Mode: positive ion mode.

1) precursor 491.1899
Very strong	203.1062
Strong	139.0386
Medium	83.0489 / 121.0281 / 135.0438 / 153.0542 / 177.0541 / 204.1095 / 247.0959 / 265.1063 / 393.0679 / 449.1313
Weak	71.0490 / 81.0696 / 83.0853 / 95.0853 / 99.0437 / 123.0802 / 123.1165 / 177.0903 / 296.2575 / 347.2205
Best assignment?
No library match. Candidate ion formulas, none certain: C25H31O10+ 0.73. If C25H31O10+: assigned ions: 265.1063 C14H17O5+, 247.0959 C14H15O4+, 203.1062 C13H15O2+, 177.0903 C11H13O2+, 177.0541 C10H9O3+, 153.0542 C8H9O3+, 139.0386 C7H7O3+, 135.0438 C8H7O2+, 123.1165 C9H15+, 121.0281 C7H5O2+, 99.0437 C5H7O2+, 83.0853 C6H11+, 83.0489 C5H7O+, 81.0696 C6H9+, 71.0490 C4H7O+. Observed at 297 s.

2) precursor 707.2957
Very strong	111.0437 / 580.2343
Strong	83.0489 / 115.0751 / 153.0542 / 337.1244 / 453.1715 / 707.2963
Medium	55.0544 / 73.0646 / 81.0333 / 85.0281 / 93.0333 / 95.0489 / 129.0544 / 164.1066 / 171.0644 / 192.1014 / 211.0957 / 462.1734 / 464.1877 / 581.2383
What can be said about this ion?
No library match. Candidate ion formulas, none certain: C29H47N4O16+ 0.37. By mass alone: 164.1066 C10H14NO+, 153.0542 C8H9O3+, 129.0544 C6H9O3+, 115.0751 C6H11O2+, 111.0437 C6H7O2+, 95.0489 C6H7O+, 93.0333 C6H5O+, 85.0281 C4H5O2+, 83.0489 C5H7O+, 81.0333 C5H5O+, 73.0646 C4H9O+, 55.0544 C4H7+. Observed at 342 s.

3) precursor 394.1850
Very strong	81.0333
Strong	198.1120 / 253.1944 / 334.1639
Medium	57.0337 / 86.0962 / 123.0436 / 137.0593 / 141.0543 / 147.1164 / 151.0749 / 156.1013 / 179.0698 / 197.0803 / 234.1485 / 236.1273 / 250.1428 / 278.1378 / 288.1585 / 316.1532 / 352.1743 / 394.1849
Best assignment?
C20H28NO7+; most likely C20H27NO7 as [M+H]+. No structure assigned. Observed at 279 s.
Peaks: m/z 57.0337 C3H5O+; m/z 81.0333 C5H5O+; m/z 86.0962 C5H12N+; m/z 123.0436 C7H7O2+; m/z 137.0593 C8H9O2+; m/z 141.0543 C7H9O3+; m/z 147.1164 C11H15+; m/z 151.0749 C9H11O2+; m/z 156.1013 C8H14NO2+; m/z 179.0698 C10H11O3+; m/z 197.0803 C10H13O4+; m/z 198.1120 C10H16NO3+; m/z 234.1485 C14H20NO2+; m/z 236.1273 C13H18NO3+; m/z 250.1428 C14H20NO3+; m/z 253.1944 C19H25+; m/z 278.1378 C15H20NO4+; m/z 288.1585 C17H22NO3+; m/z 316.1532 C18H22NO4+ loss of C2H6O3; m/z 334.1639 C18H24NO5+ loss of C2H4O2; m/z 352.1743 C18H26NO6+ loss of C2H2O; m/z 394.1849 precursor

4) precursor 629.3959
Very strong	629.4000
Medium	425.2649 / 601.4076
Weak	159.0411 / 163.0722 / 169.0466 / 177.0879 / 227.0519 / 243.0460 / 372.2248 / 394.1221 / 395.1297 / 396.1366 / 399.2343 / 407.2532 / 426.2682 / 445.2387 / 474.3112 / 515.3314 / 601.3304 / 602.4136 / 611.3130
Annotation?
The ion is C31H54N6NaO6+. Another ion of the same compound would help confirm this. Observed at 316 s.

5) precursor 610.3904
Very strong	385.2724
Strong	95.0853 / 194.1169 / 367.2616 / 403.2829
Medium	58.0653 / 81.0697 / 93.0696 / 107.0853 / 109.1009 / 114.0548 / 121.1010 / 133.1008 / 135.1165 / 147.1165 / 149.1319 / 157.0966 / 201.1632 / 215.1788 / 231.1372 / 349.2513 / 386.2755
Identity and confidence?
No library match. No formula scored well. By mass alone: 157.0966 C7H13N2O2+, 149.1319 C11H17+, 147.1165 C11H15+, 135.1165 C10H15+, 133.1008 C10H13+, 114.0548 C5H8NO2+, 109.1009 C8H13+, 107.0853 C8H11+, 95.0853 C7H11+, 93.0696 C7H9+, 81.0697 C6H9+, 58.0653 C3H8N+. Observed at 297 s.

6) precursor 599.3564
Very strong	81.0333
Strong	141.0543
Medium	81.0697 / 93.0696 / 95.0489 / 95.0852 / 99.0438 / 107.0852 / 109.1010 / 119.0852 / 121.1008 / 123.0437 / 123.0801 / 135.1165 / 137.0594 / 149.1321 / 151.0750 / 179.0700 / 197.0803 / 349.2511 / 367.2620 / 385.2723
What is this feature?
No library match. Candidate ion formulas, none certain: C35H51O8+ 0.81. The first would be C35H50O8 as [M+H]+. If C35H51O8+: fragment formulas: 385.2723 C25H37O3+, 367.2620 C25H35O2+, 349.2511 C25H33O+, 197.0803 C10H13O4+, 179.0700 C10H11O3+, 151.0750 C9H11O2+, 149.1321 C11H17+, 141.0543 C7H9O3+, 137.0594 C8H9O2+, 135.1165 C10H15+, 123.0801 C8H11O+, 123.0437 C7H7O2+, 119.0852 C9H11+, 109.1010 C8H13+, 107.0852 C8H11+, 99.0438 C5H7O2+, 95.0852 C7H11+, 95.0489 C6H7O+, 93.0696 C7H9+, 81.0697 C6H9+, 81.0333 C5H5O+. Observed at 380 s.

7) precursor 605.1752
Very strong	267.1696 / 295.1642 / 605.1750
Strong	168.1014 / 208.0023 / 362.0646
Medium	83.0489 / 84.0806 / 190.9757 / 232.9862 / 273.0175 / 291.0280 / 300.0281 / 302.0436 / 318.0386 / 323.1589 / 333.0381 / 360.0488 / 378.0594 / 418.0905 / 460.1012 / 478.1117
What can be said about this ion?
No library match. Candidate ion formulas, none certain: C31H29N2O11+ 0.26. By mass alone: 84.0806 C5H10N+, 83.0489 C5H7O+. Observed at 265 s.

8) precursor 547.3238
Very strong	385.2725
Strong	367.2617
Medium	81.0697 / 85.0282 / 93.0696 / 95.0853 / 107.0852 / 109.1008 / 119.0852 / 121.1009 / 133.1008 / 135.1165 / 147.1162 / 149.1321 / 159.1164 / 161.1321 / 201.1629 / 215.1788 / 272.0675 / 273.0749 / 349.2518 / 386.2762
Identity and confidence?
C31H47O8+; most likely C31H46O8 as [M+H]+. No structure assigned. Observed at 337 s.
Peaks: m/z 81.0697 C6H9+; m/z 85.0282 C4H5O2+; m/z 93.0696 C7H9+; m/z 95.0853 C7H11+; m/z 107.0852 C8H11+; m/z 109.1008 C8H13+; m/z 119.0852 C9H11+; m/z 133.1008 C10H13+; m/z 135.1165 C10H15+; m/z 147.1162 C11H15+; m/z 149.1321 C11H17+; m/z 159.1164 C12H15+; m/z 161.1321 C12H17+; m/z 201.1629 C15H21+; m/z 215.1788 C16H23+; m/z 273.0749 C15H13O5+; m/z 349.2518 C25H33O+; m/z 367.2617 C25H35O2+; m/z 385.2725 C25H37O3+

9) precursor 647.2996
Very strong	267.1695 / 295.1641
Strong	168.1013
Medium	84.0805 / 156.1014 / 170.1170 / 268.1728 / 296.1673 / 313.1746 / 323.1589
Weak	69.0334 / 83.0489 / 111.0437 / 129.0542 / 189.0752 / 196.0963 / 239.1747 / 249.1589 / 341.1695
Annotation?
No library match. No formula scored well. By mass alone: 170.1170 C9H16NO2+, 156.1014 C8H14NO2+, 84.0805 C5H10N+. Observed at 281 s.

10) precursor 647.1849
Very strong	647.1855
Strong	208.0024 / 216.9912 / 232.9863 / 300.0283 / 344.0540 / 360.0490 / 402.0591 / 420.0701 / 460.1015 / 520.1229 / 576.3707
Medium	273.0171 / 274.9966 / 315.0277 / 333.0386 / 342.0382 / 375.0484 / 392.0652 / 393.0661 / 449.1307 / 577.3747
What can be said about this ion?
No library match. No formula scored well. Observed at 307 s.

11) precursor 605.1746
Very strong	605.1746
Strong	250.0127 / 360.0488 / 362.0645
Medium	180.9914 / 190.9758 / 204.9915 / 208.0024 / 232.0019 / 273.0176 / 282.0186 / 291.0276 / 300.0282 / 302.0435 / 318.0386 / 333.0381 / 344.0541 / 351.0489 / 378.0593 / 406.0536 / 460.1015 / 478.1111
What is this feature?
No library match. No formula scored well. Observed at 324 s.

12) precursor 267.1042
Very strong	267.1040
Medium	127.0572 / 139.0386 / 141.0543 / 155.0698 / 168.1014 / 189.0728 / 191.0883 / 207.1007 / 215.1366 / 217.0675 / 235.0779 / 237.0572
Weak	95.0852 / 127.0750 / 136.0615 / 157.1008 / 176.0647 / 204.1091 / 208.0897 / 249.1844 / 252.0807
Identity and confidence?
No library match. No formula scored well. Neutral losses: CH4O to 235.0779. By mass alone: 157.1008 C12H13+, 155.0698 C8H11O3+, 141.0543 C7H9O3+, 139.0386 C7H7O3+, 127.0750 C7H11O2+, 95.0852 C7H11+. Observed at 329 s.

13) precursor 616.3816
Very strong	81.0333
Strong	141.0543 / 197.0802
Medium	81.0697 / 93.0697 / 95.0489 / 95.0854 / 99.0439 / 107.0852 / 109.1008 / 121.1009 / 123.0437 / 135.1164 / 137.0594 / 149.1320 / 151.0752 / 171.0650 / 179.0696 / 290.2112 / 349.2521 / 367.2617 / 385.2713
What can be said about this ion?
Ion formula probably C35H54NO8+. Observed at 380 s.
Peaks: m/z 81.0333 C5H5O+; m/z 81.0697 C6H9+; m/z 93.0697 C7H9+; m/z 95.0489 C6H7O+; m/z 95.0854 C7H11+; m/z 99.0439 C5H7O2+; m/z 107.0852 C8H11+; m/z 109.1008 C8H13+; m/z 123.0437 C7H7O2+; m/z 135.1164 C10H15+; m/z 137.0594 C8H9O2+; m/z 141.0543 C7H9O3+; m/z 149.1320 C11H17+; m/z 151.0752 C9H11O2+; m/z 171.0650 C8H11O4+; m/z 179.0696 C10H11O3+; m/z 197.0802 C10H13O4+; m/z 290.2112 C18H28NO2+; m/z 349.2521 C25H33O+; m/z 367.2617 C25H35O2+; m/z 385.2713 C25H37O3+

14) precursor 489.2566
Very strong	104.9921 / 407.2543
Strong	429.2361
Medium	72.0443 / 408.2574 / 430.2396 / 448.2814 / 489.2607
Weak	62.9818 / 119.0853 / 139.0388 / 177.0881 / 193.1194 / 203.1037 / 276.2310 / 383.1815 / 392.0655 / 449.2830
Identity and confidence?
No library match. No formula scored well. Neutral losses: C2H4O2 to 429.2361. By mass alone: 72.0443 C3H6NO+. Observed at 377 s.

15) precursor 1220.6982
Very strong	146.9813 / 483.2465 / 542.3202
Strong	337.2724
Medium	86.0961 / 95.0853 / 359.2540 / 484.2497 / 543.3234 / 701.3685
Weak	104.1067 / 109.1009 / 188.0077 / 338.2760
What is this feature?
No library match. No formula scored well. By mass alone: 95.0853 C7H11+, 86.0961 C5H12N+. Observed at 370 s.

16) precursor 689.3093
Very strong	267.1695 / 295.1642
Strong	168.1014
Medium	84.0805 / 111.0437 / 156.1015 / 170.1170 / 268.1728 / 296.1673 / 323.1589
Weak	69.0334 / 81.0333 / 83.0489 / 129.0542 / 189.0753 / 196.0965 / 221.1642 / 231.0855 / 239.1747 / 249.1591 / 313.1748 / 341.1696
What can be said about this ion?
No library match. No formula scored well. By mass alone: 170.1170 C9H16NO2+, 156.1015 C8H14NO2+, 111.0437 C6H7O2+, 84.0805 C5H10N+. Observed at 299 s.

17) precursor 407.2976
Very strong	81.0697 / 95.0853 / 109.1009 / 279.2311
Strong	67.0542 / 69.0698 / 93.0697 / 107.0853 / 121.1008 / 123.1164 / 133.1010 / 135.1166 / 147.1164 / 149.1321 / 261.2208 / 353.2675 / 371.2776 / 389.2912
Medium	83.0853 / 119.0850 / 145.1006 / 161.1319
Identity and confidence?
A weak lead: MG 18:0;O3, C21H42O7, [M+H]+. Observed at 265 s.
Peaks: m/z 67.0542 C5H7+; m/z 69.0698 C5H9+; m/z 81.0697 C6H9+; m/z 83.0853 C6H11+; m/z 93.0697 C7H9+; m/z 95.0853 C7H11+; m/z 107.0853 C8H11+; m/z 109.1009 C8H13+; m/z 119.0850 C9H11+; m/z 123.1164 C9H15+; m/z 133.1010 C10H13+; m/z 135.1166 C10H15+; m/z 145.1006 C11H13+; m/z 147.1164 C11H15+; m/z 149.1321 C11H17+; m/z 161.1319 C12H17+; m/z 261.2208 C18H29O+; m/z 279.2311 C18H31O2+; m/z 353.2675 C21H37O4+ loss of 3 H2O; m/z 371.2776 C21H39O5+ loss of 2 H2O

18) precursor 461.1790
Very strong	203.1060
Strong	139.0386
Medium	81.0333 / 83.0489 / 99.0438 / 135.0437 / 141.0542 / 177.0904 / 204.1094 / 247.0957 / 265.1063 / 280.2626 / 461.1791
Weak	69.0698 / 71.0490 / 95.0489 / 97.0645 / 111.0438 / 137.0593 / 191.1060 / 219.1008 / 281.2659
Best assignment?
Ion formula probably C24H29O9+. Observed at 329 s.
Peaks: m/z 71.0490 C4H7O+; m/z 81.0333 C5H5O+; m/z 83.0489 C5H7O+; m/z 95.0489 C6H7O+; m/z 99.0438 C5H7O2+; m/z 135.0437 C8H7O2+; m/z 137.0593 C8H9O2+; m/z 139.0386 C7H7O3+; m/z 141.0542 C7H9O3+; m/z 177.0904 C11H13O2+; m/z 191.1060 C12H15O2+; m/z 203.1060 C13H15O2+; m/z 219.1008 C13H15O3+; m/z 247.0957 C14H15O4+; m/z 265.1063 C14H17O5+; m/z 461.1791 precursor

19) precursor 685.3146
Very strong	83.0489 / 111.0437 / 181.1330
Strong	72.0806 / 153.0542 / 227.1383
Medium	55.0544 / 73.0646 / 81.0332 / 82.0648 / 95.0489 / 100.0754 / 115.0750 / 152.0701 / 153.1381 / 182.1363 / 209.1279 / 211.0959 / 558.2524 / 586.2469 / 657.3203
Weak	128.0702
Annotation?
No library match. Candidate ion formulas, none certain: C32H49N2O14+ 0.12. By mass alone: 153.1381 C9H17N2+, 153.0542 C8H9O3+, 152.0701 C8H10NO2+, 115.0750 C6H11O2+, 111.0437 C6H7O2+, 100.0754 C5H10NO+, 95.0489 C6H7O+, 83.0489 C5H7O+, 82.0648 C5H8N+, 81.0332 C5H5O+, 73.0646 C4H9O+, 72.0806 C4H10N+, 55.0544 C4H7+. Observed at 371 s.

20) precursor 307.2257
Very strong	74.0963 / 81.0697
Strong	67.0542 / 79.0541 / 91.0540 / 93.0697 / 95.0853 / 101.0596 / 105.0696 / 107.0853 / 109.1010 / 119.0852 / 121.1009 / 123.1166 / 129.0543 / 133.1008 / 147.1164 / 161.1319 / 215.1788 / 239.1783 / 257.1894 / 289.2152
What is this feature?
The ion is C19H31O3+. Observed at 345 s.
Peaks: m/z 67.0542 C5H7+; m/z 79.0541 C6H7+; m/z 81.0697 C6H9+; m/z 91.0540 C7H7+; m/z 93.0697 C7H9+; m/z 95.0853 C7H11+; m/z 101.0596 C5H9O2+; m/z 105.0696 C8H9+; m/z 107.0853 C8H11+; m/z 109.1010 C8H13+; m/z 119.0852 C9H11+; m/z 123.1166 C9H15+; m/z 129.0543 C6H9O3+; m/z 133.1008 C10H13+; m/z 147.1164 C11H15+; m/z 161.1319 C12H17+; m/z 215.1788 C16H23+ loss of C3H8O3; m/z 239.1783 C18H23+ loss of CH8O3; m/z 257.1894 C18H25O+ loss of CH6O2; m/z 289.2152 C19H29O2+ loss of H2O

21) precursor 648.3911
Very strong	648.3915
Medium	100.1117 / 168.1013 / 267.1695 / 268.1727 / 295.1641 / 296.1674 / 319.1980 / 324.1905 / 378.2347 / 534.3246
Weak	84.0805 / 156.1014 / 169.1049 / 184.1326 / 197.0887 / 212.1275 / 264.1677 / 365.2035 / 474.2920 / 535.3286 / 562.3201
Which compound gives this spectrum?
C31H55N5NaO8+; most likely C31H55N5O8 as [M+Na]+. No structure assigned. Observed at 277 s.
Peaks: m/z 84.0805 C5H10N+; m/z 100.1117 C6H14N+; m/z 156.1014 C8H14NO2+; m/z 168.1013 C9H14NO2+; m/z 184.1326 C10H18NO2+; m/z 197.0887 C7H14N2NaO3+; m/z 212.1275 C11H18NO3+; m/z 264.1677 C12H23N3NaO2+; m/z 267.1695 C14H23N2O3+; m/z 268.1727 C10H23N5NaO2+; m/z 295.1641 C15H23N2O4+; m/z 296.1674 C11H23N5NaO3+; m/z 319.1980 C16H28N2NaO3+; m/z 324.1905 C16H26N3O4+; m/z 365.2035 C17H30N2NaO5+; m/z 534.3246 C25H45N5NaO6+; m/z 648.3915 precursor

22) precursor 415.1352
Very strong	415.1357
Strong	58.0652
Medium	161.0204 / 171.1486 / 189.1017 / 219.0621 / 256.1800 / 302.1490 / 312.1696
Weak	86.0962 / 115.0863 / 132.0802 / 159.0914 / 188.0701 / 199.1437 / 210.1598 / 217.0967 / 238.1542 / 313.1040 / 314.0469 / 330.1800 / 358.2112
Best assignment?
The ion is C20H24NaO8+. This scan alone may not settle the call. Observed at 269 s.

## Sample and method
Species: Alternaria
Mass spectrometer: Q Exactive
Study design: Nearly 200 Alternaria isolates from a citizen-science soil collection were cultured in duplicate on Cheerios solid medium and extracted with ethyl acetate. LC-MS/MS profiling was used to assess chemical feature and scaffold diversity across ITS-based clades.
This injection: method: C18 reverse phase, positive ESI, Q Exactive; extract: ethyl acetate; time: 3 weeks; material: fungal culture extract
Dataset: Chemical and Genetic Fungal Diversity
